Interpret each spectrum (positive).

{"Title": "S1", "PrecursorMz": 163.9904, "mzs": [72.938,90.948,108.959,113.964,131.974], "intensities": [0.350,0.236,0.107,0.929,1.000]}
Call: Likely inorganic or metal-containing ion. Observed at 25.9 min.

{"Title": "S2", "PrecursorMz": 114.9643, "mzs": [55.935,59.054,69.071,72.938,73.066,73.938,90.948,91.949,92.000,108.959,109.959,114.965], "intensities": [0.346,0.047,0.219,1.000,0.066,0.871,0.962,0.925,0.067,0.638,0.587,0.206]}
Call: Likely inorganic or metal-containing ion. Observed at 25.9 min.

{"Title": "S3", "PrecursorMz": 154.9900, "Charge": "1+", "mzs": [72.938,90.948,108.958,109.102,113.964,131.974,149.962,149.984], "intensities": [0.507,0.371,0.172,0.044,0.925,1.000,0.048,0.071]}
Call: Likely inorganic or metal-containing ion. Observed at 26.0 min.

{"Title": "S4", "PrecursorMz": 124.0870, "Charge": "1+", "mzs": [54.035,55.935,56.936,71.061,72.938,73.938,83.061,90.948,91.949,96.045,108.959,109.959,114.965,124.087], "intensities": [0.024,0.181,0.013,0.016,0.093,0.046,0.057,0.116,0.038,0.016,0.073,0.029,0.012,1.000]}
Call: Likely inorganic or metal-containing ion. Observed at 26.0 min.

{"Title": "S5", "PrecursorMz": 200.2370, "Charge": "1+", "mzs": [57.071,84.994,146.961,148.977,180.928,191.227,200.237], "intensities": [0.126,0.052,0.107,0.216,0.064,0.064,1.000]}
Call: Tentative composition C13H30N+. Observed at 26.2 min.

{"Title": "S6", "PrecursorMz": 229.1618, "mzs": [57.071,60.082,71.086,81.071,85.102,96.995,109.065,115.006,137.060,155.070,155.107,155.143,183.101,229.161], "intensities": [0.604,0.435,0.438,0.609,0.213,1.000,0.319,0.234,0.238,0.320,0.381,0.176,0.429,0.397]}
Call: By mass alone: 155.143 C10H19O+, 85.102 C6H13+, 81.071 C6H9+, 71.086 C5H11+. Observed at 26.6 min.

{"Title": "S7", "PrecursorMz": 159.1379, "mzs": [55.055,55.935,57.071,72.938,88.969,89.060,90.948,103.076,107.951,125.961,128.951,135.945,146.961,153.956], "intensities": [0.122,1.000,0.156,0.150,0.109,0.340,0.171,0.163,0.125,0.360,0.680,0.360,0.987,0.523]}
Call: Likely inorganic or metal-containing ion. Observed at 26.8 min.

{"Title": "S8", "PrecursorMz": 253.1794, "mzs": [57.034,81.071,85.065,93.071,95.086,107.086,109.065,119.086,121.102,218.241,235.169], "intensities": [0.405,0.477,0.390,0.594,0.760,0.559,0.713,0.764,0.565,0.540,1.000], "ann": ["C3H5O+","C6H9+","C5H9O+","C7H9+","C7H11+","C8H11+","C7H9O+","C9H11+","C9H13+","",""]}
Call: Composition C15H25O3+; not identified further. Observed at 27.0 min.

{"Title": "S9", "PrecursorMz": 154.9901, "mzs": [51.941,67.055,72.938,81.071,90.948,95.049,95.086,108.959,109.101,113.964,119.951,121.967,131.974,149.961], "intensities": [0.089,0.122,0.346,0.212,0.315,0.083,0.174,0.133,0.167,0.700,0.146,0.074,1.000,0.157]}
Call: Likely inorganic or metal-containing ion. Observed at 27.3 min.

{"Title": "S10", "PrecursorMz": 181.9939, "Charge": "1+", "mzs": [78.968,108.978,135.989,136.973,169.066,181.994], "intensities": [0.101,0.042,1.000,0.171,0.042,0.196], "ann": ["CH3S2+","C2H5OS2+ loss of C2H3NO2","C3H6NOS2+ loss of CH2O2","C3H5O2S2+ loss of CH3NO","","C4H8NO3S2+ (precursor)"]}
Call: Likely formula C4H7NO3S2 ([M+H]+, ion C4H8NO3S2+). Observed at 27.6 min.

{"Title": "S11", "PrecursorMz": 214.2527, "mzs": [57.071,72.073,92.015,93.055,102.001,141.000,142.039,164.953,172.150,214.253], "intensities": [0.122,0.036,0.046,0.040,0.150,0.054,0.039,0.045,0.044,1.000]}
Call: Tentative composition C14H32N+. Observed at 27.6 min.

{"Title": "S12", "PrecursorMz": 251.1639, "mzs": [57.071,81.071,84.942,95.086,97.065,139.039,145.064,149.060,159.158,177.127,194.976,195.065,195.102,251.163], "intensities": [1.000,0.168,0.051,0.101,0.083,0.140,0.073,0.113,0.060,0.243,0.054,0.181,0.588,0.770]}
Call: Precursor loses C4H8 to 195.102. By mass alone: 139.039 C7H7O3+, 97.065 C6H9O+, 95.086 C7H11+. Observed at 27.8 min.

{"Title": "S13", "PrecursorMz": 199.1691, "Charge": "1+", "mzs": [55.055,57.071,69.071,71.050,74.097,83.086,100.076,111.117], "intensities": [0.090,0.082,1.000,0.075,0.256,0.079,0.079,0.605], "ann": ["C4H7+","C4H9+","C5H9+","C4H7O+","","C6H11+","","C8H15+ loss of C4H8O2"]}
Call: Likely formula C12H22O2 ([M+H]+, ion C12H23O2+). Observed at 27.8 min.

{"Title": "S14", "PrecursorMz": 167.1429, "mzs": [69.071,81.070,83.050,83.086,93.070,95.050,107.086,109.102,121.028,121.051,121.101,149.060,149.132,167.143], "intensities": [0.107,0.056,0.109,0.094,0.062,1.000,0.105,0.051,0.146,0.150,0.057,0.225,0.157,0.295], "ann": ["C5H9+ loss of C6H10O","C6H9+ loss of C5H10O","C5H7O+ loss of C6H12","C6H11+ loss of C5H8O","C7H9+ loss of C4H10O","C6H7O+ loss of C5H12","C8H11+ loss of C3H8O","C8H13+ loss of C3H6O","","","C9H13+ loss of C2H6O","","C11H17+ loss of H2O","C11H19O+ (precursor)"]}
Call: Likely formula C11H18O ([M+H]+, ion C11H19O+). Observed at 28.0 min.

{"Title": "S15", "PrecursorMz": 341.1381, "Charge": "1+", "mzs": [57.071,95.086,165.019,183.029,233.842,249.177,263.953,285.075,341.140], "intensities": [0.073,0.109,0.369,1.000,0.056,0.057,0.053,0.899,0.104], "ann": ["C4H9+","C7H11+","C8H5O4+","C8H7O5+","","","","","C20H21O5+ (precursor)"]}
Call: Likely 6-Prenylnaringenin, CC(C)=CCc1c(O)cc2c(c1O)C(=O)CC(c1ccc(O)cc1)O2 or a close isomer (C20H20O5, [M+H]+). Likely class: Flavonoids. Observed at 28.2 min.
Structure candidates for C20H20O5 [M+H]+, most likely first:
  8-Prenylnaringenin, CC(C)=CCc1c(O)cc(O)c2c1OC(c1ccc(O)cc1)CC2=O: 0.30
  6-Prenylnaringenin, CC(C)=CCc1c(O)cc2c(c1O)C(=O)CC(c1ccc(O)cc1)O2: 0.21
  other: 0.49

{"Title": "S16", "PrecursorMz": 179.1065, "Charge": "1+", "mzs": [57.035,71.050,95.086,105.071,107.050,109.066,121.065,123.081,133.102,137.060,146.073,155.975,161.096,179.106], "intensities": [0.247,0.275,0.137,0.222,0.092,0.150,0.812,0.194,0.232,0.177,0.177,0.155,1.000,0.572], "ann": ["C3H5O+","C4H7O+","C7H11+ loss of C4H4O2","C8H9+ loss of C3H6O2","C7H7O+ loss of C4H8O","C7H9O+ loss of C4H6O","C8H9O+ loss of C3H6O","C8H11O+ loss of C3H4O","C10H13+ loss of CH2O2","C8H9O2+ loss of C3H6","C10H10O+•","","C11H13O+ loss of H2O","C11H15O2+ (precursor)"]}
Call: Likely formula C11H14O2 ([M+H]+, ion C11H15O2+). Observed at 28.3 min.

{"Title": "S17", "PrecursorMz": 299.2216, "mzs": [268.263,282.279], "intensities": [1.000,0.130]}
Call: Tentative composition C17H31O4+. The call may need more than this one scan. Some main peaks are unassigned, so the spectrum may be mixed. Observed at 28.3 min.

{"Title": "S18", "PrecursorMz": 186.1852, "Charge": "1+", "mzs": [57.071,69.071,71.086,74.061,88.076,102.092,186.185], "intensities": [0.086,0.027,0.038,0.041,0.135,0.063,1.000], "ann": ["C4H9+","C5H9+","C5H11+","C3H8NO+","C4H10NO+ loss of C7H14","C5H12NO+ loss of C6H12","C11H24NO+ (precursor)"]}
Call: Likely undecanamide, CCCCCCCCCCC(N)=O or a close isomer (C11H23NO, [M+H]+). Observed at 28.6 min.
Structure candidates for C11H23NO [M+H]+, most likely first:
  undecanamide, CCCCCCCCCCC(N)=O: 0.71
  other: 0.29

{"Title": "S19", "PrecursorMz": 143.1066, "mzs": [55.019,55.055,55.935,59.050,69.071,81.071,83.086,97.102,120.023,120.965,125.096,128.951,132.977,137.971], "intensities": [0.131,0.762,0.211,0.147,0.164,0.161,0.611,1.000,0.122,0.149,0.373,0.138,0.121,0.340], "ann": ["C3H3O+ loss of C5H12O","C4H7+ loss of C4H8O2","","C3H7O+ loss of C5H8O","C5H9+ loss of C3H6O2","C6H9+ loss of C2H6O2","C6H11+ loss of C2H4O2","C7H13+ loss of CH2O2","","","C8H13O+ loss of H2O","","",""]}
Call: Tentatively gamma-Octanolactone, CCCCC1CCC(=O)O1 (C8H14O2, [M+H]+). Observed at 28.8 min.
Structure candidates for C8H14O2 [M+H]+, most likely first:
  gamma-Octanolactone, CCCCC1CCC(=O)O1: 0.50
  CCCC1CCCC(=O)O1: 0.17
  other: 0.33

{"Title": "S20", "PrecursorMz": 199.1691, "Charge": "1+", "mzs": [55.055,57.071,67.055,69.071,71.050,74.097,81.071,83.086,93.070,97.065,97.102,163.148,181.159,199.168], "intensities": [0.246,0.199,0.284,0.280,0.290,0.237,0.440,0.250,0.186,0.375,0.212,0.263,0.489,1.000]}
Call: Precursor loses H2O to 181.159, 2 H2O to 163.148. By mass alone: 97.102 C7H13+, 97.065 C6H9O+, 81.071 C6H9+, 71.050 C4H7O+. Observed at 28.9 min.

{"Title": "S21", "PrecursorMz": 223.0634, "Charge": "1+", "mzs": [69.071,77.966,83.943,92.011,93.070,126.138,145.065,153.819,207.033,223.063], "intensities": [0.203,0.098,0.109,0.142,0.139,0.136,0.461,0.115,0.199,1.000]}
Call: By mass alone: 145.065 C10H9O+, 93.070 C7H9+, 69.071 C5H9+. Observed at 29.3 min.

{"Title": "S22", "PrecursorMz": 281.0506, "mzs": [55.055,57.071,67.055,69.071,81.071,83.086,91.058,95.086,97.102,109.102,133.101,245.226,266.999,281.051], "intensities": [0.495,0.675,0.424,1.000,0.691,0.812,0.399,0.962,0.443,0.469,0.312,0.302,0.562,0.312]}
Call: Unknown. Observed at 29.4 min.

{"Title": "S23", "PrecursorMz": 197.0960, "mzs": [57.071,67.055,81.071,95.050,95.086,99.045,105.034,109.101,119.049,123.044,137.132,141.054,179.107,197.096], "intensities": [0.117,0.062,0.059,0.075,0.113,0.076,1.000,0.082,0.403,0.047,0.058,0.135,0.080,0.397], "ann": ["","C5H7+","C6H9+","C6H7O+","","","C7H5O+ loss of C7H8","","C8H7O+ loss of C6H6","","","","","C14H13O+ (precursor)"]}
Call: Likely formula C14H12O ([M+H]+, ion C14H13O+). Observed at 29.4 min.

{"Title": "S24", "PrecursorMz": 281.2472, "mzs": [55.055,57.071,67.055,69.071,81.071,83.086,91.058,95.086,97.102,109.101,121.101,147.117,266.998,281.247], "intensities": [0.282,0.413,0.329,0.548,0.722,0.570,0.893,0.819,0.463,0.543,0.399,0.268,1.000,0.403], "ann": ["C4H7+","C4H9+","C5H7+","C5H9+","C6H9+","C6H11+","","C7H11+","C7H13+","C8H13+","C9H13+","C11H15+","","C18H33O2+ (precursor)"]}
Call: Composition C18H33O2+; not identified further. Observed at 29.4 min.

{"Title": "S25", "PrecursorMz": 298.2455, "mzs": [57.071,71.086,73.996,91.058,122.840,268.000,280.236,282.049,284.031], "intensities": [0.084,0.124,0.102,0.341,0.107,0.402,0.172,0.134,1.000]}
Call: Tentative composition C18H33O3+. The selected precursor is its M+1 isotope peak. Observed at 29.5 min.

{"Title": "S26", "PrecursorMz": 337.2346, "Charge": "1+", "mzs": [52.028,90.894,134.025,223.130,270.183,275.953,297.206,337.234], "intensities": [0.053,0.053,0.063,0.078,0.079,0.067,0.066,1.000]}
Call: Tentative composition C18H34NaO4+. Observed at 29.7 min.

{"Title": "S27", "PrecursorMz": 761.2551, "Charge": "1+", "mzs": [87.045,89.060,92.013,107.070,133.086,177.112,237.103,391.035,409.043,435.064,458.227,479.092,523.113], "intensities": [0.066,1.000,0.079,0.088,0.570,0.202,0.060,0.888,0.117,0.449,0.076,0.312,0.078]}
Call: By mass alone: 133.086 C6H13O3+, 107.070 C4H11O3+, 89.060 C4H9O2+, 87.045 C4H7O2+. Commonly read as 133.086 (polyethylene glycol unit), 89.060 (polyethylene glycol unit), though other structures fit. Observed at 30.0 min.

{"Title": "S28", "PrecursorMz": 277.1795, "mzs": [57.071,67.055,79.055,81.071,93.070,107.086,121.102,135.117,147.044,165.054,203.106,221.117,259.171,277.182], "intensities": [0.711,0.064,0.128,0.092,0.264,0.174,0.167,0.183,1.000,0.986,0.216,0.634,0.067,0.066], "ann": ["C4H9+","C5H7+","C6H7+","C6H9+","C7H9+","C8H11+","C9H13+","C10H15+","C9H7O2+","C9H9O3+","C13H15O2+ loss of C4H10O","","C17H23O2+ loss of H2O","C17H25O3+ (precursor)"]}
Call: Tentatively 3,5-Di-tert-butyl-4-hydroxycinnamic acid, (E)-, CC(C)(C)c1cc(C=CC(=O)O)cc(C(C)(C)C)c1O (C17H24O3, [M+H]+). Observed at 30.1 min.
Structure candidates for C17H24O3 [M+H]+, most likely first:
  3,5-Di-tert-butyl-4-hydroxycinnamic acid, (E)-, CC(C)(C)c1cc(C=CC(=O)O)cc(C(C)(C)C)c1O: 0.63
  3-(3,5-ditert-butyl-2-hydroxyphenyl)prop-2-enoic acid, CC(C)(C)c1cc(C=CC(=O)O)c(O)c(C(C)(C)C)c1: 0.04
  6,8-ditert-butyl-2-hydroxy-2,3-dihydrochromen-4-one, CC(C)(C)c1cc2c(c(C(C)(C)C)c1)OC(O)CC2=O: 0.03
  other: 0.30

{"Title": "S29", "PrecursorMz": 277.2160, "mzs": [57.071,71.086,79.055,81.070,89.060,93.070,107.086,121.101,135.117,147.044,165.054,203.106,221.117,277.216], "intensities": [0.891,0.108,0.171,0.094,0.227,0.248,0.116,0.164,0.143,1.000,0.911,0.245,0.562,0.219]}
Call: Composition C18H29O2+; not identified further. Observed at 30.2 min.

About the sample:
MS platform: Q Exactive
Run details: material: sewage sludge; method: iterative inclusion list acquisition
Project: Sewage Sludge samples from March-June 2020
